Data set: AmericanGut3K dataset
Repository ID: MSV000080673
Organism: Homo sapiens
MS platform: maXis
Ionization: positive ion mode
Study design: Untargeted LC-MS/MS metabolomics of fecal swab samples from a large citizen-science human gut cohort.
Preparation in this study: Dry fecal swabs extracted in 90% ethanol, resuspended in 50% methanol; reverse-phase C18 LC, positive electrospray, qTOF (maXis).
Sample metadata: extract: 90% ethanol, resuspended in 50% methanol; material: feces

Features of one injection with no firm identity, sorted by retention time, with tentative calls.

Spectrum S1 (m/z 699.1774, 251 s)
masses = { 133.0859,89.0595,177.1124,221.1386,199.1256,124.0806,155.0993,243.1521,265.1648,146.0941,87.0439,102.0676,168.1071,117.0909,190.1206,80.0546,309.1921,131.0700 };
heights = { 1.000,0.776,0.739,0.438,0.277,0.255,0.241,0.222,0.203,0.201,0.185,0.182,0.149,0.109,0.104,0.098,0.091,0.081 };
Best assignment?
By mass alone: 131.0700 C6H11O3+, 117.0909 C6H13O2+, 89.0595 C4H9O2+, 87.0439 C4H7O2+. No confident formula. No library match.

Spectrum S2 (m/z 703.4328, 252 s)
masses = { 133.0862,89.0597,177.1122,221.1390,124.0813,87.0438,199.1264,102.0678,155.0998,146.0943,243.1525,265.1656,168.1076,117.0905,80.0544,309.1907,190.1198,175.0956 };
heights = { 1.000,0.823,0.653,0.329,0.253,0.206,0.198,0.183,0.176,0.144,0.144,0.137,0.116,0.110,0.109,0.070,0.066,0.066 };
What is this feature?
By mass alone: 89.0597 C4H9O2+, 87.0438 C4H7O2+. No confident formula. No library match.

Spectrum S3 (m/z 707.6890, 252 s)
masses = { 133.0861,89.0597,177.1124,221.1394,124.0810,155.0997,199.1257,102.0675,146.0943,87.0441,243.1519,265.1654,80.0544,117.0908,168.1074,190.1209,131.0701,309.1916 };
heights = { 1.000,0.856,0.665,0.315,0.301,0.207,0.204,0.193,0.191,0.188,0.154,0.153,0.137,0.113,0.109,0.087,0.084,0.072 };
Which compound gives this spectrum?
By mass alone: 131.0701 C6H11O3+, 117.0908 C6H13O2+, 89.0597 C4H9O2+, 87.0441 C4H7O2+. No confident formula. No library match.

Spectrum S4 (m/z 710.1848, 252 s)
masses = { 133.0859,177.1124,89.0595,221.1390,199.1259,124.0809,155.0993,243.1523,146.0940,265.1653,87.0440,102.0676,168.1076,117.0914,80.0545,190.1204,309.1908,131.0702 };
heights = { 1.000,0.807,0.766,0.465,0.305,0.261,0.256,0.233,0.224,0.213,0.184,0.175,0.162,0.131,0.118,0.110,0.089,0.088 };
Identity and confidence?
By mass alone: 131.0702 C6H11O3+, 117.0914 C6H13O2+, 89.0595 C4H9O2+, 87.0440 C4H7O2+. No confident formula. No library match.

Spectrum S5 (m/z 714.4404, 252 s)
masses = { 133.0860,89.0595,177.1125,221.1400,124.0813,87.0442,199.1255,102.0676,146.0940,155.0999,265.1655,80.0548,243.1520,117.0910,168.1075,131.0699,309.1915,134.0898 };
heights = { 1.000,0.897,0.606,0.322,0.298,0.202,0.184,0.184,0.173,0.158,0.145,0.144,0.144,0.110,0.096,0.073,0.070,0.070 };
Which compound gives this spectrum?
By mass alone: 131.0699 C6H11O3+, 117.0910 C6H13O2+, 89.0595 C4H9O2+, 87.0442 C4H7O2+. No confident formula. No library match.

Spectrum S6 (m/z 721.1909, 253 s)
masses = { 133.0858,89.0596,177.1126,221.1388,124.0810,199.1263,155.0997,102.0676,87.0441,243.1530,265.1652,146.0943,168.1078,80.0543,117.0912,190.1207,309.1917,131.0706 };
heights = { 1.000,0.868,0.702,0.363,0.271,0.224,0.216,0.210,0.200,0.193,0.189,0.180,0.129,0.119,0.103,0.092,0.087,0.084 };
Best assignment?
By mass alone: 131.0706 C6H11O3+, 117.0912 C6H13O2+, 89.0596 C4H9O2+, 87.0441 C4H7O2+. No confident formula. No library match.

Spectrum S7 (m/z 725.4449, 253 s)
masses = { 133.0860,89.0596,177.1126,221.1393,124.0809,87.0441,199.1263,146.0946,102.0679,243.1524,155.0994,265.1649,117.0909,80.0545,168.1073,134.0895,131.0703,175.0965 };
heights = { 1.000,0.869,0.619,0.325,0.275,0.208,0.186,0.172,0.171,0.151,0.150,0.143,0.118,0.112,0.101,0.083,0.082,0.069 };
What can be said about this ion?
By mass alone: 131.0703 C6H11O3+, 117.0909 C6H13O2+, 89.0596 C4H9O2+, 87.0441 C4H7O2+. No confident formula. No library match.

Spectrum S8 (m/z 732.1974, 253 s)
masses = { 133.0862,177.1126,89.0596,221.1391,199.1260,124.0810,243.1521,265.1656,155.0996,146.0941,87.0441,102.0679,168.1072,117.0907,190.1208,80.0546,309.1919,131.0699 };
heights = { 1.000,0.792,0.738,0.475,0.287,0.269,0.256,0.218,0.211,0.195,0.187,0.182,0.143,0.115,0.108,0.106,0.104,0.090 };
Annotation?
By mass alone: 131.0699 C6H11O3+, 117.0907 C6H13O2+, 89.0596 C4H9O2+, 87.0441 C4H7O2+. No confident formula. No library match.

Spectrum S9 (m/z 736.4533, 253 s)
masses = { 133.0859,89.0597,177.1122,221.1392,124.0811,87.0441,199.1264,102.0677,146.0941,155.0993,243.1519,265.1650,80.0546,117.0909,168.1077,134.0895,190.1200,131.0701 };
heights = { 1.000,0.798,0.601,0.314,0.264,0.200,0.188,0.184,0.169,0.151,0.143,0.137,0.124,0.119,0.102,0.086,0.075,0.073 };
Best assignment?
By mass alone: 131.0701 C6H11O3+, 117.0909 C6H13O2+, 89.0597 C4H9O2+, 87.0441 C4H7O2+. No confident formula. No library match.

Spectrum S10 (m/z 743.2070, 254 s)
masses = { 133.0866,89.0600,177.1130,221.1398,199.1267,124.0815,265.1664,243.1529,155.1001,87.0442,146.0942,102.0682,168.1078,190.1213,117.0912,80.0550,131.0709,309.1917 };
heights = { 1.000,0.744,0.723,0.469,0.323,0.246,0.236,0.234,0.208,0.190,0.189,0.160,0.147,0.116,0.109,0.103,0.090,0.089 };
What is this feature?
By mass alone: 117.0912 C6H13O2+, 89.0600 C4H9O2+, 87.0442 C4H7O2+. No confident formula. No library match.

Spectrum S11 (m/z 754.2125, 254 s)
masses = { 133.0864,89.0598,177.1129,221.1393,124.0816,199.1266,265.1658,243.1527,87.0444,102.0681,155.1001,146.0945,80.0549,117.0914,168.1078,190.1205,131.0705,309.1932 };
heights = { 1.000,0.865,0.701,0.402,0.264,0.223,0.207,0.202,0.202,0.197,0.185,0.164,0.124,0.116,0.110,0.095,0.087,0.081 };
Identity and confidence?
By mass alone: 131.0705 C6H11O3+, 117.0914 C6H13O2+, 89.0598 C4H9O2+, 87.0444 C4H7O2+. No confident formula. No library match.

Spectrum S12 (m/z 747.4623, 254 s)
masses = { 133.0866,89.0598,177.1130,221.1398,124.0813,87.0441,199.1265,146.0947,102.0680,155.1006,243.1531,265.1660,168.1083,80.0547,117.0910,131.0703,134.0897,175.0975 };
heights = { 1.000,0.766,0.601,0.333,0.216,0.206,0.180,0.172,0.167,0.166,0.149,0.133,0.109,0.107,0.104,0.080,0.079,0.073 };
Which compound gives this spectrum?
By mass alone: 131.0703 C6H11O3+, 117.0910 C6H13O2+, 89.0598 C4H9O2+, 87.0441 C4H7O2+. No confident formula. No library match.

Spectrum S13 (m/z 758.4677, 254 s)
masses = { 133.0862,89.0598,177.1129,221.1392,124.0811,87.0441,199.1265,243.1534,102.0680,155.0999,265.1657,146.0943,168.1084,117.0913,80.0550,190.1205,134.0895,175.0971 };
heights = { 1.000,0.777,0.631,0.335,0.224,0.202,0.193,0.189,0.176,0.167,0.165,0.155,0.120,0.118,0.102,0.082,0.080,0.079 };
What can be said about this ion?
By mass alone: 117.0913 C6H13O2+, 89.0598 C4H9O2+, 87.0441 C4H7O2+. No confident formula. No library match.

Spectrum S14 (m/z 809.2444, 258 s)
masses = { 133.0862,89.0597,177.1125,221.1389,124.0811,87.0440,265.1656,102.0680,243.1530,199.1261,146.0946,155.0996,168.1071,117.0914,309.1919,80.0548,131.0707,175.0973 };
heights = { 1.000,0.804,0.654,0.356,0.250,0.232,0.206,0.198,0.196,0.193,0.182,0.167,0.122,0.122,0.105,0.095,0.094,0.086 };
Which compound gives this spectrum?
By mass alone: 131.0707 C6H11O3+, 117.0914 C6H13O2+, 89.0597 C4H9O2+, 87.0440 C4H7O2+. No confident formula. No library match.

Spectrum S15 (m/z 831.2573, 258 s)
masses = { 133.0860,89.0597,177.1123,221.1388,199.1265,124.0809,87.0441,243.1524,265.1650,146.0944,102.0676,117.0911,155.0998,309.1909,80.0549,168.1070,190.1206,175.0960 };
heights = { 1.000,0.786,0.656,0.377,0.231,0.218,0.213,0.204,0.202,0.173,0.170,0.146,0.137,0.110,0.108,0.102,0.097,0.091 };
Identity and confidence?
By mass alone: 117.0911 C6H13O2+, 89.0597 C4H9O2+, 87.0441 C4H7O2+. No confident formula. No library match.
